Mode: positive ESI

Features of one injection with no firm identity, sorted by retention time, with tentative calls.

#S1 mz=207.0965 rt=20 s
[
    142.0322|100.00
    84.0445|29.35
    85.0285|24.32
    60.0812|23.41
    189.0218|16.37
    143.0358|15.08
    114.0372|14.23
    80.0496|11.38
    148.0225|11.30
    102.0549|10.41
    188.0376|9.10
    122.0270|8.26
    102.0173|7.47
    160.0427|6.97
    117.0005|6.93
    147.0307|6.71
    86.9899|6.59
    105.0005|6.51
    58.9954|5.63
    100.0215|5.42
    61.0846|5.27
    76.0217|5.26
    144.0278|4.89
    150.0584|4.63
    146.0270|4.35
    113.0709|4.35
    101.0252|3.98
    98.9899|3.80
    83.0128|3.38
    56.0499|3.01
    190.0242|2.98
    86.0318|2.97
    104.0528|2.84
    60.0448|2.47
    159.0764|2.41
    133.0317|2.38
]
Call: Neutral losses: C3H9N to 148.0225. Low-mass fragments fit 102.0549 C4H8NO2+, 85.0285 C4H5O2+, 84.0445 C4H6NO+, 80.0496 C5H6N+, 60.0812 C3H10N+.

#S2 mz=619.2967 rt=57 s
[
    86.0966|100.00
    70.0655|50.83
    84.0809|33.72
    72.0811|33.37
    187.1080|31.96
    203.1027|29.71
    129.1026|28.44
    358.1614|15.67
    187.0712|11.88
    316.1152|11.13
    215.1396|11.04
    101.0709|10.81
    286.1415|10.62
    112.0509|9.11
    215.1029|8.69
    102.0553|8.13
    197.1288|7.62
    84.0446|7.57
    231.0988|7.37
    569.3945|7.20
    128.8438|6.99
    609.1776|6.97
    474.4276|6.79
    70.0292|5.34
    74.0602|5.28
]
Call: Low-mass fragments fit 129.1026 C6H13N2O+, 112.0509 C4H6N3O+, 102.0553 C4H8NO2+, 101.0709 C4H9N2O+, 86.0966 C5H12N+, 84.0809 C5H10N+, 84.0446 C4H6NO+, 74.0602 C3H8NO+, 72.0811 C4H10N+, 70.0655 C4H8N+, 70.0292 C3H4NO+.

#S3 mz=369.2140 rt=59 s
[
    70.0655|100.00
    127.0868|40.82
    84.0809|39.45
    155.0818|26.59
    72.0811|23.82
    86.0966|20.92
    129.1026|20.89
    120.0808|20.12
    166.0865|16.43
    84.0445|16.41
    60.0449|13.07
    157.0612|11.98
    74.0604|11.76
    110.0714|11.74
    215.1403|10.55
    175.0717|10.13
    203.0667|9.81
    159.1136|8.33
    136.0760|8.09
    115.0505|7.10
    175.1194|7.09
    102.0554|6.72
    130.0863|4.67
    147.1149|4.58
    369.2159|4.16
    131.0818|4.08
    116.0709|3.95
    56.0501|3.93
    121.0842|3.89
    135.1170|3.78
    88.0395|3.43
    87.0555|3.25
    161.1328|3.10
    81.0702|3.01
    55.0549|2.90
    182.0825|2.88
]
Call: Low-mass fragments fit 157.0612 C6H9N2O3+, 155.0818 C7H11N2O2+, 136.0760 C8H10NO+, 129.1026 C6H13N2O+, 127.0868 C6H11N2O+, 120.0808 C8H10N+, 115.0505 C4H7N2O2+, 110.0714 C5H8N3+, 102.0554 C4H8NO2+, 86.0966 C5H12N+, 84.0809 C5H10N+, 84.0445 C4H6NO+, 74.0604 C3H8NO+, 72.0811 C4H10N+, 70.0655 C4H8N+, 60.0449 C2H6NO+. Candidate ion formulas, none certain: C17H29N4O5+ (score 0.18, explains 100%).

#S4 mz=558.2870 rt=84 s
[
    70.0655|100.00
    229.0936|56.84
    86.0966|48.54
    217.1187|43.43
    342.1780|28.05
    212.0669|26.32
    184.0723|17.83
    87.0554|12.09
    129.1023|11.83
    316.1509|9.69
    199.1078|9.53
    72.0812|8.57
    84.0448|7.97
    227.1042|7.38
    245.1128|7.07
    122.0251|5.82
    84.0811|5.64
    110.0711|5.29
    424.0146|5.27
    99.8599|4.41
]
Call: Low-mass fragments fit 129.1023 C6H13N2O+, 110.0711 C5H8N3+, 87.0554 C3H7N2O+, 86.0966 C5H12N+, 84.0811 C5H10N+, 84.0448 C4H6NO+, 72.0812 C4H10N+, 70.0655 C4H8N+.

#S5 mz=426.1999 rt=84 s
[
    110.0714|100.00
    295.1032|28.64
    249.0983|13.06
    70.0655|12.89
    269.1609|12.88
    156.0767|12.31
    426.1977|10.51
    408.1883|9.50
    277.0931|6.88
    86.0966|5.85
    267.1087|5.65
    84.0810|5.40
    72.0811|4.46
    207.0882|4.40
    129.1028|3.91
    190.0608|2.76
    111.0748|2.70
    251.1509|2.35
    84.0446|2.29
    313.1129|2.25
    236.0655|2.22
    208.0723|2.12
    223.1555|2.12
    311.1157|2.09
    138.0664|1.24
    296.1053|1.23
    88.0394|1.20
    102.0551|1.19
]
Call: Low-mass fragments fit 156.0767 C6H10N3O2+, 110.0714 C5H8N3+, 86.0966 C5H12N+, 84.0810 C5H10N+, 70.0655 C4H8N+. Candidate ion formulas, none certain: C18H28N5O7+ (score 0.08, explains 92%).

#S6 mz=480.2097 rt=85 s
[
    70.0655|100.00 "C4H8N+"
    86.0965|61.38 "C5H12N+"
    72.0811|37.57 "C4H10N+"
    129.1022|34.50 "C6H13N2O+"
    102.0549|31.67 "C4H8NO2+"
    173.0925|29.08 "C7H13N2O3+"
    84.0810|25.71 "C5H10N+"
    133.0605|15.56 "C4H9N2O3+"
    120.0809|14.76 "C8H10N+"
    84.0445|13.42 "C4H6NO+"
    155.0817|12.18 "C7H11N2O2+"
    74.0603|11.96 "C3H8NO+"
    200.0709|10.46 "C12H10NO2+"
    127.0867|10.28 "C6H11N2O+"
    110.0711|9.74 "C5H8N3+"
    152.0573|9.73 "C5H6N5O+"
    246.0742|9.35
    458.7951|8.97
    274.1873|8.69 "C11H24N5O3+"
    98.0600|8.61 "C5H8NO+"
    136.0618|8.50 "C5H6N5+"
    104.0532|8.34
    280.1291|8.14 "C13H18N3O4+"
    136.0757|7.79 "C8H10NO+"
    141.1017|7.50 "C7H13N2O+"
    410.4469|7.02
    88.9222|6.76
    162.9381|6.65
]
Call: Likely formula C21H29N5O8 ([M+H]+, ion C21H30N5O8+). This scan alone may not settle the call.
Candidates for C21H29N5O8 [M+H]+, with the chance of each: 14% CC(N)C(=O)NC(CCC(=O)O)C(=O)NC(CC(N)=O)C(=O)NC(Cc1ccccc1)C(=O)O (in silico) | 4% CC(NC(=O)C(N)CCC(=O)O)C(=O)NC(CC(N)=O)C(=O)NC(Cc1ccccc1)C(=O)O (in silico) | 82% something else

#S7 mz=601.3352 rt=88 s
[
    70.0655|100.00 "C4H8N+"
    213.1236|83.59 "C10H17N2O3+"
    407.2299|58.15 "C20H31N4O5+"
    126.0549|54.35 "C6H8NO2+"
    310.1759|37.99 "C15H24N3O4+"
    195.1130|26.46 "C10H15N2O2+"
    116.0708|14.28 "C5H10NO2+"
    86.0967|13.44 "C5H12N+"
    84.0809|13.06 "C5H10N+"
    98.0601|12.51 "C5H8NO+"
    129.1021|11.57 "C6H13N2O+"
    167.1176|8.84 "C9H15N2O+"
    152.0566|8.57 "C5H6N5O+"
    527.7784|7.34
    183.0619|6.96
    431.9109|6.76
    100.0365|6.43
    84.0447|6.40 "C4H6NO+"
    451.5133|6.28
    72.0814|6.26 "C4H10N+"
    260.9569|6.12
    102.1157|5.93
    147.0515|5.35
    95.0717|5.08
]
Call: [M+H]+ of C30H44N6O7; probably O=C(O)C1CCCN1C(=O)C1CCCN1C(=O)C1CCCN1C(=O)C1CCCN1C(=O)C1CCCN1C(=O)C1CCCN1 or a near isomer.
Candidates for C30H44N6O7 [M+H]+, with the chance of each: 73% O=C(O)C1CCCN1C(=O)C1CCCN1C(=O)C1CCCN1C(=O)C1CCCN1C(=O)C1CCCN1C(=O)C1CCCN1 | 27% something else

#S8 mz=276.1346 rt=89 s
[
    188.0707|100.00 "C11H10NO2+"
    205.0971|56.84 "C11H13N2O2+"
    146.0271|33.08
    129.1024|24.78 "C6H13N2O+"
    72.0811|22.07 "C4H10N+"
    70.0654|21.92 "C4H8N+"
    86.0966|21.29 "C5H12N+"
    120.0810|18.71 "C8H10N+"
    84.0811|17.81 "C5H10N+"
    146.0599|13.29 "C9H8NO+"
    132.0114|9.41
    266.0343|9.25
    229.9280|7.35
    276.1335|4.15 "C14H18N3O3+ precursor"
    110.0714|4.14 "C5H8N3+"
    132.0811|3.85
    189.0739|3.55
    100.0218|3.53
    99.0556|3.48
    84.9603|3.36
    180.0613|3.14
    130.0654|2.95
    187.0865|2.92
    84.0444|2.83
    105.0008|2.76
    172.9527|2.62
    253.8792|2.50
    96.1016|2.41
    116.0708|2.37
    252.9154|2.36
    147.1135|2.26
    86.0063|2.25
    70.9174|2.10
    102.0555|2.04
]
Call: [M+H]+ of C14H17N3O3; probably Alanyl-tryptophan, CC(N)C(=O)NC(Cc1c[nH]c2ccccc12)C(=O)O or a near isomer. Class: Carboxylic acids and derivatives.
Candidates for C14H17N3O3 [M+H]+, with the chance of each: 76% Alanyl-tryptophan, CC(N)C(=O)NC(Cc1c[nH]c2ccccc12)C(=O)O | 24% something else

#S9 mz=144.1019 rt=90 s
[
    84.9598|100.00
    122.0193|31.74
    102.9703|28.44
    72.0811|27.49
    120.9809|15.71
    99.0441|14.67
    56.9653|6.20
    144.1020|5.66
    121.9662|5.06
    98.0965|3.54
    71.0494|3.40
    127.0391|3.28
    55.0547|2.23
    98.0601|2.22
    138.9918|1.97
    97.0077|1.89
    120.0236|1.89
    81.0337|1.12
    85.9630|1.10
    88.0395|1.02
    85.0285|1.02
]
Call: Tentative composition C7H14NO2+. Some main peaks are unassigned, so the spectrum may be mixed.

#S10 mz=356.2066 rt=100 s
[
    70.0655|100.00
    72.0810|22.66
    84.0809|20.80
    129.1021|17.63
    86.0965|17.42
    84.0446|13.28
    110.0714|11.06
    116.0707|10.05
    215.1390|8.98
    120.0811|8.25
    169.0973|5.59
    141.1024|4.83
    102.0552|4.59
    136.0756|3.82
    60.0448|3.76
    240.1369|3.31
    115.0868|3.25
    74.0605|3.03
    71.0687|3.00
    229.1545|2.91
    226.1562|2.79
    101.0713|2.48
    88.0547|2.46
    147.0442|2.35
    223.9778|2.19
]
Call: Low-mass fragments fit 169.0973 C8H13N2O2+, 120.0811 C8H10N+, 116.0707 C5H10NO2+, 110.0714 C5H8N3+, 86.0965 C5H12N+, 84.0809 C5H10N+, 84.0446 C4H6NO+, 72.0810 C4H10N+, 70.0655 C4H8N+.

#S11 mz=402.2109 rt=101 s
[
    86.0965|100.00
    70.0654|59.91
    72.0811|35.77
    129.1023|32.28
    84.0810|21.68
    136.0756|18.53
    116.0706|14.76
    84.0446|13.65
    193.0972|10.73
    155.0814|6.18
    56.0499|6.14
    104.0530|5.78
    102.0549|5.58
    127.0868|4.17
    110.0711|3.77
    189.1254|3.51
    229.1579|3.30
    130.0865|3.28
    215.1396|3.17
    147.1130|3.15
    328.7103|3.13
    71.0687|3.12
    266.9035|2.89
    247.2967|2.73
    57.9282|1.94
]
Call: Low-mass fragments fit 129.1023 C6H13N2O+, 116.0706 C5H10NO2+, 102.0549 C4H8NO2+, 86.0965 C5H12N+, 84.0810 C5H10N+, 84.0446 C4H6NO+, 72.0811 C4H10N+, 70.0654 C4H8N+, 56.0499 C3H6N+.

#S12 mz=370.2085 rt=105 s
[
    70.0655|100.00 "C4H8N+"
    86.0964|39.62 "C5H12N+"
    72.0812|35.30 "C4H10N+"
    84.0808|28.71 "C5H10N+"
    129.1022|24.58 "C6H13N2O+"
    102.0549|22.75 "C4H8NO2+"
    84.0445|16.32 "C4H6NO+"
    129.0661|15.94 "C5H9N2O2+"
    110.0716|15.21 "C5H8N3+"
    120.0812|14.17 "C8H10N+"
    116.0705|12.78 "C5H10NO2+"
    272.1719|8.12 "C11H22N5O3+"
    183.1496|5.88 "C10H19N2O+"
    156.0766|5.87 "C6H10N3O2+"
    87.0556|5.61 "C3H7N2O+"
    175.1196|5.49 "C6H15N4O2+"
    136.0759|5.44 "C8H10NO+"
    147.1145|5.31
    114.0909|4.42 "C6H12NO+"
    187.0724|4.38 "C7H11N2O4+"
    88.0395|4.16 "C3H6NO2+"
    212.1037|4.13 "C9H14N3O3+"
    196.0606|3.99
    155.0812|3.97
    101.0712|3.85
    161.1324|3.64
    255.1423|3.60
    117.0555|3.37
    81.0699|3.22
    204.7945|3.21
    74.0604|3.16
]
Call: Tentative composition C16H28N5O5+. This spectrum alone may not be enough to confirm it.

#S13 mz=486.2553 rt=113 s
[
    70.0655|100.00 "C4H8N+"
    84.0810|54.49 "C5H10N+"
    129.1024|45.07 "C6H13N2O+"
    86.0966|42.36 "C5H12N+"
    72.0811|36.89 "C4H10N+"
    84.0446|26.42 "C4H6NO+"
    110.0715|17.31 "C5H8N3+"
    102.0551|15.41 "C4H8NO2+"
    101.0707|6.74 "C4H9N2O+"
    116.0710|6.53 "C5H10NO2+"
    227.1026|5.76 "C10H15N2O4+"
    130.0497|5.72 "C5H8NO3+"
    74.0604|5.39 "C3H8NO+"
    215.1388|5.30 "C10H19N2O3+"
    199.1075|5.07 "C9H15N2O3+"
    169.0972|4.76 "C8H13N2O2+"
    169.1343|4.70 "C9H17N2O+"
    136.0764|4.64 "C8H10NO+"
    60.0449|4.46 "C2H6NO+"
    143.1183|4.06 "C7H15N2O+"
]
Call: Tentative composition C21H36N5O8+.

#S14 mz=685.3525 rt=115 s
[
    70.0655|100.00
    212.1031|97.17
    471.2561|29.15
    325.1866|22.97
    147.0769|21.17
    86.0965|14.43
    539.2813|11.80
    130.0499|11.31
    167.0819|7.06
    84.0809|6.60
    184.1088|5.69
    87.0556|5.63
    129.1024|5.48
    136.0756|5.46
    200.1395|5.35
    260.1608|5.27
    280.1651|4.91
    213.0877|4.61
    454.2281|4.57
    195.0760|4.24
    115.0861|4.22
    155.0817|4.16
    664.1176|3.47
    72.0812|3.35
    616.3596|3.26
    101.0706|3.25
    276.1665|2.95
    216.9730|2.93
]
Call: Low-mass fragments fit 167.0819 C8H11N2O2+, 147.0769 C5H11N2O3+, 130.0499 C5H8NO3+, 129.1024 C6H13N2O+, 87.0556 C3H7N2O+, 86.0965 C5H12N+, 84.0809 C5H10N+, 70.0655 C4H8N+.

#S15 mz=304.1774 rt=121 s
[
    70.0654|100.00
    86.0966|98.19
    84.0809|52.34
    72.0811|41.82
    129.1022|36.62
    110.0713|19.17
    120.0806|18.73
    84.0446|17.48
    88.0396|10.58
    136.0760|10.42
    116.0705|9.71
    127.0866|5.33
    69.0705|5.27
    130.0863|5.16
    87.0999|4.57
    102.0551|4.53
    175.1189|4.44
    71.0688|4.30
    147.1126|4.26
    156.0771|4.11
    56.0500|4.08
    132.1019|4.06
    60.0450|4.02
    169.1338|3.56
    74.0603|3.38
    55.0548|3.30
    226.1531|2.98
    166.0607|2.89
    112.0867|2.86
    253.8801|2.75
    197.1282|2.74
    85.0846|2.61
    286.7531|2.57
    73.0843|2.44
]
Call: Low-mass fragments fit 130.0863 C6H12NO2+, 129.1022 C6H13N2O+, 127.0866 C6H11N2O+, 120.0806 C8H10N+, 116.0705 C5H10NO2+, 110.0713 C5H8N3+, 88.0396 C3H6NO2+, 86.0966 C5H12N+, 84.0809 C5H10N+, 84.0446 C4H6NO+, 72.0811 C4H10N+, 70.0654 C4H8N+, 69.0705 C5H9+. Candidate ion formulas, none certain: C15H22N5O2+ (score 0.17, explains 95%).

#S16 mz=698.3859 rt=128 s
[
    70.0655|100.00 "C4H8N+"
    213.1235|85.55 "C10H17N2O3+"
    310.1761|70.61 "C15H24N3O4+"
    98.0602|43.09 "C5H8NO+"
    126.0551|41.82 "C6H8NO2+"
    195.1131|41.14 "C10H15N2O2+"
    504.2809|36.18 "C25H38N5O6+"
    407.2292|27.37 "C20H31N4O5+"
    116.0703|15.48 "C5H10NO2+"
    129.1024|13.53 "C6H13N2O+"
    167.1183|12.46 "C9H15N2O+"
    84.0810|11.10 "C5H10N+"
    86.0964|8.95 "C5H12N+"
    72.0810|4.59 "C4H10N+"
    102.0550|4.30 "C4H8NO2+"
    505.2855|4.05
    110.0715|3.71
    84.0445|3.54
    136.0755|3.16
    167.0806|3.12
    264.1709|2.99
    610.4822|2.78
    245.1125|2.36
    92.8696|2.03
    106.0350|2.03
]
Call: [M+H]+ of C35H51N7O8; probably O=C(O)C1CCCN1C(=O)C1CCCN1C(=O)C1CCCN1C(=O)C1CCCN1C(=O)C1CCCN1C(=O)C1CCCN1C(=O)C1CCCN1 or a near isomer. Class: Carboxylic acids and derivatives.
Candidates for C35H51N7O8 [M+H]+, with the chance of each: 72% O=C(O)C1CCCN1C(=O)C1CCCN1C(=O)C1CCCN1C(=O)C1CCCN1C(=O)C1CCCN1C(=O)C1CCCN1C(=O)C1CCCN1 | 28% something else
